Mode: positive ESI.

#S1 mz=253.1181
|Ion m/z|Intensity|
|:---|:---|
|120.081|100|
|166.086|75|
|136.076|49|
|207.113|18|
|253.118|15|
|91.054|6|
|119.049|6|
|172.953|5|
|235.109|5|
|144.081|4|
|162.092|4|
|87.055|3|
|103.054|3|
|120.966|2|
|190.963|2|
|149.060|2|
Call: Mass differences fit CH2O2 to 207.113. [M+H]+ of C12H16N2O4; a weak lead is Ser-phe, NC(CO)C(=O)NC(Cc1ccccc1)C(=O)O or something close to it. Class: Carboxylic acids and derivatives. A better scan would help confirm this. RT = 5.2 min.
Candidates for C12H16N2O4 [M+H]+, with the chance of each: Ser-phe, NC(CO)C(=O)NC(Cc1ccccc1)C(=O)O: 63% | something else: 37%

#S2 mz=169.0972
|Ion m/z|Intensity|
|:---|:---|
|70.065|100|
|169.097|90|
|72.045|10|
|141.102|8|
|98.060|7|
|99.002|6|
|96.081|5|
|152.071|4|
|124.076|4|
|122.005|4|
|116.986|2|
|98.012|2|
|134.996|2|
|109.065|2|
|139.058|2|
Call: Fragment formulas: 141.102 C7H13N2O+, 98.060 C5H8NO+, 96.081 C6H10N+, 72.045 C3H6NO+, 70.065 C4H8N+. Likely Cyclo(-Ala-Pro), CC1N=C(O)C2CCCN2C1=O (C8H12N2O2, [M+H]+). Class: Carboxylic acids and derivatives. RT = 5.3 min.
Candidates for C8H12N2O2 [M+H]+, with the chance of each: Cyclo(-Ala-Pro), CC1N=C(O)C2CCCN2C1=O: 70% | something else: 30%

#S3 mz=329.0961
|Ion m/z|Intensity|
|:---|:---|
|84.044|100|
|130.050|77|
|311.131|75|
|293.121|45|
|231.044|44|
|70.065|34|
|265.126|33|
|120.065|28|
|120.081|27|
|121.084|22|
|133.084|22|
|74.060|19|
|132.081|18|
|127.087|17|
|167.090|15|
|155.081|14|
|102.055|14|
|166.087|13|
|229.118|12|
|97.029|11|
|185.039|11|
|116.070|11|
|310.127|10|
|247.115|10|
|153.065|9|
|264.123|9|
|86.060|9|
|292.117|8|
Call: Low-mass fragments fit 130.050 C5H8NO3+, 84.044 C4H6NO+, 70.065 C4H8N+. Often a marker: 84.044 (glutamate or glutamine fragment), 70.065 (proline immonium); isomers are possible. No formula scored well. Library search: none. RT = 5.3 min

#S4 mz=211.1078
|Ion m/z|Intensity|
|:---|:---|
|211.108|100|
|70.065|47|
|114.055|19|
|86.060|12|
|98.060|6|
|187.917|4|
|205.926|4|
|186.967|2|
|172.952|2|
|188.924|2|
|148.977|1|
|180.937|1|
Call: [M+H]+ of C10H14N2O3; a weak lead is Cyclic-Pro-hyp, O=C1C2CC(O)CN2C(=O)C2CCCN12 or something close to it. Class: Carboxylic acids and derivatives. RT = 5.4 min.
Candidates for C10H14N2O3 [M+H]+, with the chance of each: Cyclic-Pro-hyp, O=C1C2CC(O)CN2C(=O)C2CCCN12: 54% | C=CCC1C(=O)N2CCCC2C(=O)N1O: 6% | something else: 40%

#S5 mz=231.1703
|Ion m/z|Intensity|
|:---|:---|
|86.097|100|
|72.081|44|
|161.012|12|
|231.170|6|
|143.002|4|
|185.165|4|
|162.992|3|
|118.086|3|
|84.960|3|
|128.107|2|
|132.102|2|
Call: Fragments: 86.097 C5H12N+, 72.081 C4H10N+. [M+H]+ of C11H22N2O3; a weak lead is H-Ile-Val-OH, CCC(C)C(N)C(=O)NC(C(=O)O)C(C)C or something close to it. Class: Carboxylic acids and derivatives. RT = 5.8 min.
Candidates for C11H22N2O3 [M+H]+, with the chance of each: H-Ile-Val-OH, CCC(C)C(N)C(=O)NC(C(=O)O)C(C)C: 30% | Leucylvaline, CC(C)CC(N)C(=O)NC(C(=O)O)C(C)C: 6% | something else: 64%

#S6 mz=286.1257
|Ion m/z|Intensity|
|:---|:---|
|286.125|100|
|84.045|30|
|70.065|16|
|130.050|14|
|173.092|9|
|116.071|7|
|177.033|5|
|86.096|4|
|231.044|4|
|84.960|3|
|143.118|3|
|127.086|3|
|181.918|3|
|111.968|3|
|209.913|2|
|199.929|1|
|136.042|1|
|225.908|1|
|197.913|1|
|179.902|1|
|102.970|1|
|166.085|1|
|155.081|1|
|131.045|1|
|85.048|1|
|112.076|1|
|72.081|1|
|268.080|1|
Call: Low-mass fragments fit 130.050 C5H8NO3+, 84.045 C4H6NO+, 70.065 C4H8N+. Often a marker: 84.045 (glutamate or glutamine fragment), 70.065 (proline immonium); isomers are possible. No formula scored well. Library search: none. RT = 5.8 min

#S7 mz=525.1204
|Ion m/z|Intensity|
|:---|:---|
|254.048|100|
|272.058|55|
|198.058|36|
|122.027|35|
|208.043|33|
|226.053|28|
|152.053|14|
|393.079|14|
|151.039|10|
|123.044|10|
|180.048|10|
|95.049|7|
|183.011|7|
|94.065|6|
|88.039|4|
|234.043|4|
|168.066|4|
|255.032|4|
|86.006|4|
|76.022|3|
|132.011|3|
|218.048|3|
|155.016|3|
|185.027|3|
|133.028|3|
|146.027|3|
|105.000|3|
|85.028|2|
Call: Mass differences fit C5H8O4 to 393.079. Low-mass fragments fit 123.044 C7H7O2+, 95.049 C6H7O+, 94.065 C6H8N+. Formula candidates: C19H29N2O11S2+ 0.25. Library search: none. RT = 5.8 min

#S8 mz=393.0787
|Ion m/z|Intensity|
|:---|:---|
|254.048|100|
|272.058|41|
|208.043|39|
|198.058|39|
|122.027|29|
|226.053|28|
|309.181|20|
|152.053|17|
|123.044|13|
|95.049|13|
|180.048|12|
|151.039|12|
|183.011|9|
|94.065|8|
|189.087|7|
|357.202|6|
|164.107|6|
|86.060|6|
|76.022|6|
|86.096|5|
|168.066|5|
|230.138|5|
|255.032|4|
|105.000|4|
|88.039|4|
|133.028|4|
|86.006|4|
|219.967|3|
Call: Formula candidates: C14H21N2O7S2+ 0.54. If right, neutral C14H20N2O7S2, [M+H]+. Under C14H21N2O7S2+: fragment formulas: 272.058 C11H14NO5S+, 254.048 C11H12NO4S+. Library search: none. RT = 5.9 min

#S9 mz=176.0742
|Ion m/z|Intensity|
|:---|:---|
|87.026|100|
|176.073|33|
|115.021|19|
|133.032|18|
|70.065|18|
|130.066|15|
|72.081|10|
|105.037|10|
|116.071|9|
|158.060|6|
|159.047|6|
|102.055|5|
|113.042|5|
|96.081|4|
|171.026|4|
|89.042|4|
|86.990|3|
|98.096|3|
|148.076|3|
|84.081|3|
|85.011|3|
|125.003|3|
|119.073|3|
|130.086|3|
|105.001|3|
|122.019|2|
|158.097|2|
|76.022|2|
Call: Assigned ions: 133.032 C5H9O2S+, 115.021 C5H7OS+, 87.026 C4H7S+, 70.065 C4H8N+. Tentatively 2,5,5-trimethylthiazolidine-4-carboxylic acid, CC1NC(C(=O)O)C(C)(C)S1 (C7H13NO2S, [M+H]+). Class: Carboxylic acids and derivatives. RT = 6.1 min.
Candidates for C7H13NO2S [M+H]+, with the chance of each: 2,5,5-trimethylthiazolidine-4-carboxylic acid, CC1NC(C(=O)O)C(C)(C)S1: 66% | 5,6-dimethylthiomorpholine-3-carboxylic acid, CC1NC(C(=O)O)CSC1C: 4% | something else: 30%

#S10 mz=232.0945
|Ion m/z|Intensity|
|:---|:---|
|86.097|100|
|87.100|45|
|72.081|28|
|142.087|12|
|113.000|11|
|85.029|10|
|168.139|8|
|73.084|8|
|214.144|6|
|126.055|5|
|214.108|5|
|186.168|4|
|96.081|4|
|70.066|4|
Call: Tentative composition C11H15NNaO3+. This ion alone may not settle the call. RT = 6.2 min

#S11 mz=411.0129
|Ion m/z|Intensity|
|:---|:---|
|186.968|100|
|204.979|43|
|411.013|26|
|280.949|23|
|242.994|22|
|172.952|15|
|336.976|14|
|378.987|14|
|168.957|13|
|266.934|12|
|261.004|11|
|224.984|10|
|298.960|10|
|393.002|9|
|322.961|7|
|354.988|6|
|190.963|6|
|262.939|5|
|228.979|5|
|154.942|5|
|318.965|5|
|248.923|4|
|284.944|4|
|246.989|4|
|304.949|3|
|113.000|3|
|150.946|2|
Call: Likely inorganic or metal-containing ion. RT = 6.2 min

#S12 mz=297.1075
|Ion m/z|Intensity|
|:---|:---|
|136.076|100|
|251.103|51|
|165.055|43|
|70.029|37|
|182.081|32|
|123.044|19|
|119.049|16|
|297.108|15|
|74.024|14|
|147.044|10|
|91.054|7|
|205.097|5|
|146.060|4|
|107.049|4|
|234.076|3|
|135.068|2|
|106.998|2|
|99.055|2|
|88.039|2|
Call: Mass differences fit CH2O2 to 251.103. Peaks explained: 251.103 C12H15N2O4+, 165.055 C9H9O3+, 136.076 C8H10NO+. Tentatively NC(CC(=O)NC(Cc1ccc(O)cc1)C(=O)O)C(=O)O (C13H16N2O6, [M+H]+). RT = 6.2 min.
Candidates for C13H16N2O6 [M+H]+, with the chance of each: NC(CC(=O)NC(Cc1ccc(O)cc1)C(=O)O)C(=O)O: 62% | Aspartyltyrosine, NC(CC(=O)O)C(=O)NC(Cc1ccc(O)cc1)C(=O)O: 9% | something else: 29%

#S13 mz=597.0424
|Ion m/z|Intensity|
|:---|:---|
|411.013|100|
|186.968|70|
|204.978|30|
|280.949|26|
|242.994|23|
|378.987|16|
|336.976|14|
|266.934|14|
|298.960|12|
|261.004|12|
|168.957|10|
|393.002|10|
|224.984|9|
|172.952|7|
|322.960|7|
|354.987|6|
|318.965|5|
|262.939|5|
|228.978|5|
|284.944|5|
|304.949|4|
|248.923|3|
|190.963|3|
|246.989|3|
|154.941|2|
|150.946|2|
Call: Likely inorganic or metal-containing ion. RT = 6.2 min

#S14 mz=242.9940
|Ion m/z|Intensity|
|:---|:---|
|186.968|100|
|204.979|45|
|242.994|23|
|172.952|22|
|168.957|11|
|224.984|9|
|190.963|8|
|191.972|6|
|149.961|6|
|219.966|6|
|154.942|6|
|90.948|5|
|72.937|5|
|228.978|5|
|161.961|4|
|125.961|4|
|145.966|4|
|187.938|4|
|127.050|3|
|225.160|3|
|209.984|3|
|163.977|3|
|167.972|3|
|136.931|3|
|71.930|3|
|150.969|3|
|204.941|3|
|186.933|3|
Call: Likely inorganic or metal-containing ion. RT = 6.3 min

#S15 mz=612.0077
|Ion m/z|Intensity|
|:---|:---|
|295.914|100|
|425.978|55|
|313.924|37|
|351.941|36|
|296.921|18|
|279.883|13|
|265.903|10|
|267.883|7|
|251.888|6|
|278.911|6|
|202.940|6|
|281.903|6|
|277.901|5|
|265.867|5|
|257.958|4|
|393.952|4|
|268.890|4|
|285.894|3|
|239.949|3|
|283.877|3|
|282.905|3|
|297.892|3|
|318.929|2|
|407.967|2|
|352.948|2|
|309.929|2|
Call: Likely inorganic or metal-containing ion. RT = 6.3 min

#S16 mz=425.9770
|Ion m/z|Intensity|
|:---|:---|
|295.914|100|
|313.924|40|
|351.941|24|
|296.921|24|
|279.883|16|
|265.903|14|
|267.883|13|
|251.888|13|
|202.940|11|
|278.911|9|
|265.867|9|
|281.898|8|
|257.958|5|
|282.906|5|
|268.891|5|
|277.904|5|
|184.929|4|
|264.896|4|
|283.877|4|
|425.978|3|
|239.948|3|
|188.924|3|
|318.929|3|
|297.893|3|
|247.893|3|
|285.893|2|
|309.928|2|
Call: Likely inorganic or metal-containing ion. RT = 6.3 min

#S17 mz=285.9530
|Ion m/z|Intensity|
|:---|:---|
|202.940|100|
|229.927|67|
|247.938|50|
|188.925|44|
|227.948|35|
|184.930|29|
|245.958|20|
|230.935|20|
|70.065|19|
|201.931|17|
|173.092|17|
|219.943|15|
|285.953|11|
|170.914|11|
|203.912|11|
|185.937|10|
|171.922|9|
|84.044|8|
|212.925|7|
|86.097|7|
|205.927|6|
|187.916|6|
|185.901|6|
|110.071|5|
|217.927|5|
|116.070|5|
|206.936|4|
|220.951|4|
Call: Reads as iron adduct ion (FeC6H11O7Cl+). RT = 6.3 min

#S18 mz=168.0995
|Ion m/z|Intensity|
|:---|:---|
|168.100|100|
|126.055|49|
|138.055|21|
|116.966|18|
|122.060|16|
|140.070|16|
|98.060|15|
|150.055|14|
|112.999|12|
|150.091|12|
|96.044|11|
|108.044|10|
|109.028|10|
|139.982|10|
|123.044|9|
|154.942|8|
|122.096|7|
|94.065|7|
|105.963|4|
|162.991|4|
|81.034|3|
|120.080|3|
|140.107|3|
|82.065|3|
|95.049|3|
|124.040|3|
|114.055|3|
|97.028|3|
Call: The ion is C7H15NNaO2+. This ion alone may not settle the call. RT = 6.4 min

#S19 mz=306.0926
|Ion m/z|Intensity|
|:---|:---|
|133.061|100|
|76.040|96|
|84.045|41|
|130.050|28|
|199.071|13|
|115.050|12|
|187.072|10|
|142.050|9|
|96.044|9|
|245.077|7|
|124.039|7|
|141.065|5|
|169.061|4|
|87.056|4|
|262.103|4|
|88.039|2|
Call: Formula candidates: C10H16N3O8+ 0.73. If right, neutral C10H15N3O8, [M+H]+. Under C10H16N3O8+: assigned ions: 199.071 C8H11N2O4+, 133.061 C4H9N2O3+, 130.050 C5H8NO3+, 115.050 C4H7N2O2+, 84.045 C4H6NO+, 76.040 C2H6NO2+. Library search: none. RT = 6.5 min

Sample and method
Organism: Penicillium
MS platform: Q Exactive
Study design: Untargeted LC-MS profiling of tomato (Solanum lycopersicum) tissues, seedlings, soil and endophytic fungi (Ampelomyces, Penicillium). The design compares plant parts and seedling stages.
This injection: time: 1 month; method: Scherzo column, positive ESI, Q Exactive; material: fungal Mycelia; extract: methanol-water (1:1)
Study: Tomato Endophyte Positive Mode
